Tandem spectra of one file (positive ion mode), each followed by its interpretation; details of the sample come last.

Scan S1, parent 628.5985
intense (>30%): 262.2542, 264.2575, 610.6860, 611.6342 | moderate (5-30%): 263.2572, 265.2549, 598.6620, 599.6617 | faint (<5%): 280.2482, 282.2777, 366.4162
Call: The ion is C42H78NO2+. This scan alone may not settle the call. Some main peaks are unassigned, so the spectrum may be mixed. RT 3587 s.

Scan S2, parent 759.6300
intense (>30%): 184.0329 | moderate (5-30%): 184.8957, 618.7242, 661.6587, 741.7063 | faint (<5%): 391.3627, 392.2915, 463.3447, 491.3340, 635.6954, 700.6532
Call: Tentative composition C43H88N2O6P+. This scan alone may not settle the call. RT 3562 s.

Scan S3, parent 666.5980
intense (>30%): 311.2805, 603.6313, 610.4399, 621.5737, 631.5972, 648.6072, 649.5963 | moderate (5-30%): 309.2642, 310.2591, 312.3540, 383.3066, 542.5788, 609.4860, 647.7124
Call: Tentative composition C41H80NO5+. This scan alone may not settle the call. RT 3564 s.

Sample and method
Organism: Mus musculus
Mass spectrometer: LTQ Orbitrap Velos
This injection: time: 7 days; method: lipidomics LC-MS/MS positive mode, LTQ Orbitrap Velos; material: lung
Dataset: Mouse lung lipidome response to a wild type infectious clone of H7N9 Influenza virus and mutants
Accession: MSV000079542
